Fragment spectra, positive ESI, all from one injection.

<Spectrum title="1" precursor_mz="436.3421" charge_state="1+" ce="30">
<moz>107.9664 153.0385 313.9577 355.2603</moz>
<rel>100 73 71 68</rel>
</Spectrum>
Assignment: Ion formula probably C26H46NO4+. A better scan would help confirm this. It comes off at 15.3 min.

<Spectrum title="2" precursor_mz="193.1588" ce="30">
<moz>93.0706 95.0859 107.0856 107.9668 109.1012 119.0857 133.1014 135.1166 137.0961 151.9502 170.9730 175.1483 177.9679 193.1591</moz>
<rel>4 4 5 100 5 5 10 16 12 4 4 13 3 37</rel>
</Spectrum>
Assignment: C13H21O+; most likely C13H20O as [M+H]+. No structure assigned. Much of the strong signal is not assigned to this ion. The spectrum may be mixed. It comes off at 15.3 min.

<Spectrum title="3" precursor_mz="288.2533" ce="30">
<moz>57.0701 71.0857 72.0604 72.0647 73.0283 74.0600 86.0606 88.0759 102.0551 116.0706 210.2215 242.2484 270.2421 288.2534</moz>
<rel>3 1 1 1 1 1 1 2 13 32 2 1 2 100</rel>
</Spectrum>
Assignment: [M+H]+ of C16H33NO3; probably 2-(dodecylamino)-3-hydroxybutanoic acid, CCCCCCCCCCCCNC(C(=O)O)C(C)O or a near isomer. It comes off at 15.3 min.
Fragment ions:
  57.0701 C4H9+
  88.0759 C4H10NO+
  102.0551 C4H8NO2+
  116.0706 C5H10NO2+
  210.2215 C14H28N+
  270.2421 C16H32NO2+
  288.2534 precursor
Possible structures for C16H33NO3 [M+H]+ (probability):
  2-(dodecylamino)-3-hydroxybutanoic acid, CCCCCCCCCCCCNC(C(=O)O)C(C)O, p=0.34
  3-[2-hydroxydodecyl(methyl)amino]propanoic acid, CCCCCCCCCCC(O)CN(C)CCC(=O)O, p=0.06
  something else, p=0.60

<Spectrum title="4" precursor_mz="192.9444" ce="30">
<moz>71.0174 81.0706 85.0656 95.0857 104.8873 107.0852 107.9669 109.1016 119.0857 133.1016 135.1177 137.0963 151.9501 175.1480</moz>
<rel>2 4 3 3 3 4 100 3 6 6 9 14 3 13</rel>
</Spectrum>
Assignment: Not annotated. It comes off at 15.3 min.

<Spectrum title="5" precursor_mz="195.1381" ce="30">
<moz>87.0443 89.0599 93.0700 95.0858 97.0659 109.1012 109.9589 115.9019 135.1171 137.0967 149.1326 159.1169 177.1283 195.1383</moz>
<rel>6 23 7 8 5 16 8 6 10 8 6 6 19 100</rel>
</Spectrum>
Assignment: C12H19O2+; most likely C12H18O2 as [M+H]+. No structure assigned. It comes off at 15.4 min.
Fragment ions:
  87.0443 C4H7O2+
  93.0700 C7H9+
  95.0858 C7H11+
  109.1012 C8H13+
  135.1171 C10H15+
  137.0967 C9H13O+
  149.1326 C11H17+
  159.1169 C12H15+
  177.1283 C12H17O+
  195.1383 precursor

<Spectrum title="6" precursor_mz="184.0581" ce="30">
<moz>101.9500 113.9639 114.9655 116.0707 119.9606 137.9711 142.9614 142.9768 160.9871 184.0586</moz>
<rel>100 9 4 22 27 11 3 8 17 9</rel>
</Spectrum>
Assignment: Reads as inorganic or metal-containing ion. The spectrum may be mixed. It comes off at 15.4 min.

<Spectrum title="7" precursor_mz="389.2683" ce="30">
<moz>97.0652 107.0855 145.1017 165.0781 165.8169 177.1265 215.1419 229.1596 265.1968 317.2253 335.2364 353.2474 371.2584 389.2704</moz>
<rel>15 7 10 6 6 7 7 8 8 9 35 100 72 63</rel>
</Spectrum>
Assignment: Ion formula C24H37O4+; adduct and structure open. Likely class: Steroids and steroid derivatives. It comes off at 15.4 min.
Fragment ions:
  97.0652 C6H9O+
  107.0855 C8H11+
  145.1017 C11H13+
  177.1265 C12H17O+
  229.1596 C16H21O+
  335.2364 C24H31O+
  353.2474 C24H33O2+
  371.2584 C24H35O3+
  389.2704 precursor
Possible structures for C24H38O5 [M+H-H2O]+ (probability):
  7-Ketodeoxycholic acid, CC(CCC(=O)O)C1CCC2C3C(=O)CC4CC(O)CCC4(C)C3CC(O)C12C, p=0.25
  something else, p=0.75

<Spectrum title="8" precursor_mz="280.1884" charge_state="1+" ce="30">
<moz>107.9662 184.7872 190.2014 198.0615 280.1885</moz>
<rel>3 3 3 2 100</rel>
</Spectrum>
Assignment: Ion formula C14H27NNaO3+; adduct and structure open. Another ion of the same compound would help confirm this. It comes off at 15.4 min.

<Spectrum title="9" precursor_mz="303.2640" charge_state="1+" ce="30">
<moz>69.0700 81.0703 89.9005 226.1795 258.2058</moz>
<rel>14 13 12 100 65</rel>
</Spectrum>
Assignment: Ion formula probably C16H35N2O3+. It comes off at 15.4 min.
Fragment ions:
  69.0700 C5H9+
  81.0703 C6H9+
  226.1795 C13H24NO2+
  258.2058 C14H28NO3+
Possible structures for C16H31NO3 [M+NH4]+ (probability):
  Gly-C14:0, CCCCCCCCCCCCCC(=O)NCC(=O)O, p=0.11
  something else, p=0.89

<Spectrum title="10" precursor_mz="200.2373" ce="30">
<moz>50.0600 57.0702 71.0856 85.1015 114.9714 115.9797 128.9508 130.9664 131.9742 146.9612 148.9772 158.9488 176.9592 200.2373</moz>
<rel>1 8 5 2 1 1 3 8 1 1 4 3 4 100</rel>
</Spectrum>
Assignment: Ion formula C13H30N+; adduct and structure open. It comes off at 15.4 min.

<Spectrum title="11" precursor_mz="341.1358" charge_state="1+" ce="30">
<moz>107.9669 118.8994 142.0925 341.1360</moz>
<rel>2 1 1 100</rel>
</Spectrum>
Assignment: Ion formula C18H22NaO5+; adduct and structure open. Another ion of the same compound would help confirm this. It comes off at 15.4 min.

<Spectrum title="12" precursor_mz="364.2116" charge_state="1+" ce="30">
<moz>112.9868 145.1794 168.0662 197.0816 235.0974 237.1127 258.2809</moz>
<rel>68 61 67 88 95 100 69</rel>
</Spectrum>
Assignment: Ion formula probably C20H30NO5+. It comes off at 15.4 min.
Fragment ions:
  112.9868 C4HO4+
  168.0662 C8H10NO3+
  197.0816 C10H13O4+
  235.0974 C13H15O4+
  237.1127 C13H17O4+

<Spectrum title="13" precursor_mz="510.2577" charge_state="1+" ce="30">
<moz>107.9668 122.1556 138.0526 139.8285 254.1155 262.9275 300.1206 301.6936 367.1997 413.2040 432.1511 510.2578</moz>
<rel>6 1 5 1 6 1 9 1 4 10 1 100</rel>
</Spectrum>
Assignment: C26H37N3NaO6+; most likely C26H37N3O6 as [M+Na]+. No structure assigned. Likely class: Carboxylic acids and derivatives. It comes off at 15.4 min.
Fragment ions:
  138.0526 C5H9NNaO2+
  254.1155 C14H17NNaO2+
  300.1206 C15H19NNaO4+
  367.1997 C20H28N2NaO3+
  413.2040 C21H30N2NaO5+
  510.2578 precursor

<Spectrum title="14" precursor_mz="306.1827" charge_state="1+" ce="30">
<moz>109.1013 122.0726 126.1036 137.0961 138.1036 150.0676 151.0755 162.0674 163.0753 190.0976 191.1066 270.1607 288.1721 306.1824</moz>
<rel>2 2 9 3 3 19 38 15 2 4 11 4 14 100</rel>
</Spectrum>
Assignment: Neutral losses: H2O to 288.1721, 2 H2O to 270.1607. By mass alone: 151.0755 C9H11O2+, 137.0961 C9H13O+, 109.1013 C8H13+. Candidate ion formulas, none certain: C14H29NO4P+ 0.19. It comes off at 15.5 min.

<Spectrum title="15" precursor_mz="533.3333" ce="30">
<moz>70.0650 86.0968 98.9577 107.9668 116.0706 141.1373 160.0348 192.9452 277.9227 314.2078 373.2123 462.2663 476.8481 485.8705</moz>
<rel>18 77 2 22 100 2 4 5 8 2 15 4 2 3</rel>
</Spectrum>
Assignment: By mass alone: 116.0706 C5H10NO2+, 86.0968 C5H12N+, 70.0650 C4H8N+. Possible markers: 86.0968 (leucine or isoleucine immonium), 70.0650 (proline immonium). Candidate ion formulas, none certain: C28H45N4O6+ 0.15. It comes off at 15.5 min.

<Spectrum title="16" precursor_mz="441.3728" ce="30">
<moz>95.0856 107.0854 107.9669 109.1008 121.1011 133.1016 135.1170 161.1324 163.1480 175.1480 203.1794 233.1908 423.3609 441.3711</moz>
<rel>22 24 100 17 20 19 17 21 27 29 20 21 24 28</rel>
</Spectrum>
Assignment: Ion formula C30H49O2+; adduct and structure open. Likely class: Prenol lipids. It comes off at 15.5 min.
Fragment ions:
  95.0856 C7H11+
  107.0854 C8H11+
  109.1008 C8H13+
  121.1011 C9H13+
  133.1016 C10H13+
  135.1170 C10H15+
  161.1324 C12H17+
  163.1480 C12H19+
  175.1480 C13H19+
  203.1794 C15H23+
  233.1908 C16H25O+
  441.3711 precursor
Possible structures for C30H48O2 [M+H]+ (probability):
  Soyaspongenol C, CC1(C)C=CC2(C)CCC3(C)C(=CCC4C5(C)CCC(O)C(C)(CO)C5CCC43C)C2C1, p=0.16
  allobetulone, CC1(C)CCC23CCC4(C)C(CCC5C6(C)CCC(=O)C(C)(C)C6CCC54C)C2C1OC3, p=0.11
  Squasapogenol, CC1(C)CC2=C3C=CC4C5(C)CCC(O)C(C)(C)C5CCC4(C)C3(C)CCC2(C)C(O)C1, p=0.04
  CC1(CO)CCC2(C)CCC3(C)C(=C2C1)C=CC1C2(C)CCC(O)C(C)(C)C2CCC13C, p=0.03
  something else, p=0.66

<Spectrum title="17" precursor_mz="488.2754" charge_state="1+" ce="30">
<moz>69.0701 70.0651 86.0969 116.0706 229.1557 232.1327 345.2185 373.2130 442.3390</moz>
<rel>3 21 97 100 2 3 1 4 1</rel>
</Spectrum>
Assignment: C26H38N3O6+; most likely C26H37N3O6 as [M+H]+. No structure assigned. Likely class: Carboxylic acids and derivatives. It comes off at 15.5 min.
Fragment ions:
  70.0651 C4H8N+
  86.0969 C5H12N+
  116.0706 C5H10NO2+
Possible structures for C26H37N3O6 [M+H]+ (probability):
  CCC(C)C(NC(=O)C(=O)Cc1ccccc1)C(=O)NC(C(=O)N1CCCC1C(=O)O)C(C)CC (in silico), p=0.09
  CCC(C)C(NC(=O)C(CC(C)C)NC(=O)C(=O)Cc1ccccc1)C(=O)N1CCCC1C(=O)O (in silico), p=0.03
  something else, p=0.88

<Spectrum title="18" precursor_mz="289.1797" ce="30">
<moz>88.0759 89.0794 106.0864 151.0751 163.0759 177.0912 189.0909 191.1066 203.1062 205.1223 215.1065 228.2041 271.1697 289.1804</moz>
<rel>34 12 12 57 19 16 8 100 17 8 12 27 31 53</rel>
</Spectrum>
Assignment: C18H25O3+; most likely C18H24O3 as [M+H]+. No structure assigned. It comes off at 15.5 min.
Fragment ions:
  151.0751 C9H11O2+
  163.0759 C10H11O2+
  177.0912 C11H13O2+
  189.0909 C12H13O2+
  191.1066 C12H15O2+
  203.1062 C13H15O2+
  205.1223 C13H17O2+
  215.1065 C14H15O2+
  271.1697 C18H23O2+
  289.1804 precursor

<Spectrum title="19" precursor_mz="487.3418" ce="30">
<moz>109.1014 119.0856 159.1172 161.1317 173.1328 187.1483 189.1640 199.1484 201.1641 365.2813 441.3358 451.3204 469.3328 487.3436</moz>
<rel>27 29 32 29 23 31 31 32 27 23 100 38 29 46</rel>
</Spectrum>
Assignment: C30H47O5+; most likely C30H46O5 as [M+H]+. No structure assigned. It comes off at 15.5 min.
Fragment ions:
  109.1014 C8H13+
  119.0856 C9H11+
  159.1172 C12H15+
  161.1317 C12H17+
  173.1328 C13H17+
  187.1483 C14H19+
  189.1640 C14H21+
  199.1484 C15H19+
  201.1641 C15H21+
  441.3358 C29H45O3+
  451.3204 C30H43O3+
  469.3328 C30H45O4+
  487.3436 precursor
Possible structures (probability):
  Arjungenin, CC1(C)CCC2(C(=O)O)CCC3(C)C(=CCC4C5(C)CC(O)C(O)C(C)(CO)C5CCC43C)C2C1O as [M+H-H2O]+, p=0.07
  CC1(CO)CCC2(C(=O)O)CCC3(C)C(=CCC4C5(C)CCC(O)C(C)(C=O)C5CCC43C)C2C1 as [M+H]+, p=0.04
  something else, p=0.89

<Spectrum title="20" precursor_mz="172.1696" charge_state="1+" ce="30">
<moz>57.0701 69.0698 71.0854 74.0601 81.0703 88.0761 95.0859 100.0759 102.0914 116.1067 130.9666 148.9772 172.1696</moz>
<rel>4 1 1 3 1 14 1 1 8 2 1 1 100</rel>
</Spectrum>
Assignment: Likely Decanamide, CCCCCCCCCC(N)=O (C10H21NO, [M+H]+). Likely class: Fatty Acyls. It comes off at 15.5 min.
Fragment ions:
  57.0701 C4H9+
  69.0698 C5H9+
  71.0854 C5H11+
  74.0601 C3H8NO+
  81.0703 C6H9+
  88.0761 C4H10NO+
  100.0759 C5H10NO+
  102.0914 C5H12NO+
  116.1067 C6H14NO+
  172.1696 precursor
Possible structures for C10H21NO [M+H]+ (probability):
  Decanamide, CCCCCCCCCC(N)=O, p=0.74
  something else, p=0.26

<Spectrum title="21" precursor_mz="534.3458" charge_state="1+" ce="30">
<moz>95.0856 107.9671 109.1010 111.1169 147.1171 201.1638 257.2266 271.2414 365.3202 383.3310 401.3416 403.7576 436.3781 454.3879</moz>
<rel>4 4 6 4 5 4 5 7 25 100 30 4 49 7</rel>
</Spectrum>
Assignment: Ion formula C27H52NO7S+; adduct and structure open. It comes off at 15.5 min.

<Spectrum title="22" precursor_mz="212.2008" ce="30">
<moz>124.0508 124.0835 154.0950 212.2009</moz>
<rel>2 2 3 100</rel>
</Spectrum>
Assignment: Ion formula probably C13H26NO+. It comes off at 15.6 min.

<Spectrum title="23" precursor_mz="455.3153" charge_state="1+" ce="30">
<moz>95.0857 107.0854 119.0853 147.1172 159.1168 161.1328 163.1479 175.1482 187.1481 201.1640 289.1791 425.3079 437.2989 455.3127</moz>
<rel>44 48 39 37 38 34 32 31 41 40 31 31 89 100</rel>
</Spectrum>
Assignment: By mass alone: 163.1479 C12H19+, 161.1328 C12H17+, 159.1168 C12H15+, 147.1172 C11H15+, 119.0853 C9H11+, 107.0854 C8H11+, 95.0857 C7H11+. It comes off at 15.6 min.

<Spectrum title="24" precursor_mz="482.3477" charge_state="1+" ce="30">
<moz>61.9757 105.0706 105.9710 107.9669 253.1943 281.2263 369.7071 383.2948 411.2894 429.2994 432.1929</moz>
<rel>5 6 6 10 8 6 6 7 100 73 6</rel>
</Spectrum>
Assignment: C27H48NO6+; most likely C27H44O6 as [M+NH4]+. No structure assigned. Likely class: Steroids and steroid derivatives. It comes off at 15.6 min.
Fragment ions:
  105.0706 C8H9+
  253.1943 C19H25+
  383.2948 C26H39O2+
  411.2894 C27H39O3+
  429.2994 C27H41O4+
Possible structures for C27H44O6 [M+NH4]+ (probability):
  CC(CC=CC(CO)C(=O)O)C1CCC2C3C(O)CC4CC(O)CCC4(C)C3CC(O)C12C, p=0.30
  CC(=CCCC(C)C1CCC2C3C(O)C(O)C4CC(O)CCC4(C)C3CC(O)C12C)C(=O)O, p=0.07
  something else, p=0.63

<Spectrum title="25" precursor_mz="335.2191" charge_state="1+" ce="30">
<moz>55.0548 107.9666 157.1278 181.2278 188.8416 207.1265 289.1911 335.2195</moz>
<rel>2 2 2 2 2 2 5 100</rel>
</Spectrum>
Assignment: Ion formula C18H32NaO4+; adduct and structure open. Another ion of the same compound would help confirm this. It comes off at 15.6 min.

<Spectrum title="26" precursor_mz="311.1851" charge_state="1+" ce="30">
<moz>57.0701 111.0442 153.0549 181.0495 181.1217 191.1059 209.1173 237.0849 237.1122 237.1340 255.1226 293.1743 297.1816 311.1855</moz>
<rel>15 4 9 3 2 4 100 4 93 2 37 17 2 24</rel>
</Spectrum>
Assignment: Ion formula probably C17H27O5+. It comes off at 15.6 min.
Fragment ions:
  57.0701 C4H9+
  153.0549 C8H9O3+
  191.1059 C12H15O2+
  209.1173 C12H17O3+
  237.1122 C13H17O4+
  255.1226 C13H19O5+
  293.1743 C17H25O4+
  311.1855 precursor

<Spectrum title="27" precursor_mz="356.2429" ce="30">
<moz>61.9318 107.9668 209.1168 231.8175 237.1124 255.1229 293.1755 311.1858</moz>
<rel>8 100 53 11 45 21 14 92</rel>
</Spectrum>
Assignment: C19H34NO5+; most likely C19H30O5 as [M+NH4]+. No structure assigned. It comes off at 15.6 min.
Fragment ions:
  209.1168 C12H17O3+
  255.1229 C13H19O5+
  293.1755 C17H25O4+
  311.1858 C17H27O5+

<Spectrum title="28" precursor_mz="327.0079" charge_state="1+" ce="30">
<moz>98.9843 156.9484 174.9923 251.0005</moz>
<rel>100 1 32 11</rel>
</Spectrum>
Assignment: Ion formula probably C9H19Cl3O4P+. It comes off at 15.6 min.

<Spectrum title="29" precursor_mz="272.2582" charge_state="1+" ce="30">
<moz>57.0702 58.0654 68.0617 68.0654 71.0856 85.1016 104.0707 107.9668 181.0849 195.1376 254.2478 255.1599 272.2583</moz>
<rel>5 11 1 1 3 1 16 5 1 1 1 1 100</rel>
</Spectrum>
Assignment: [M+H]+ of C16H33NO2; probably 2-(Dodecyldimethylammonio)acetate, CCCCCCCCCCCC[N+](C)(C)CC(=O)[O-] or a near isomer. Likely class: Carboxylic acids and derivatives. It comes off at 15.6 min.
Fragment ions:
  57.0702 C4H9+
  58.0654 C3H8N+
  71.0856 C5H11+
  85.1016 C6H13+
  104.0707 C4H10NO2+
  254.2478 C16H32NO+
  272.2583 precursor
Possible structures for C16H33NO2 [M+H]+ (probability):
  2-(Dodecyldimethylammonio)acetate, CCCCCCCCCCCC[N+](C)(C)CC(=O)[O-], p=0.81
  something else, p=0.19

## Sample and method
Instrument: Thermo Q Exactive Orbitrap
Preparation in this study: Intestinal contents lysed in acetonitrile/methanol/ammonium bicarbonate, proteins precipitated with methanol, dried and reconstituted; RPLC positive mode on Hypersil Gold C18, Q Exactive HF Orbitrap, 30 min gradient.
Run type: pooled QC
Sample: chromatography: Reversed phase; Thermo Hypersil GOLD aQ (100 x 2.1mm,1.9um); material: Feces
Project: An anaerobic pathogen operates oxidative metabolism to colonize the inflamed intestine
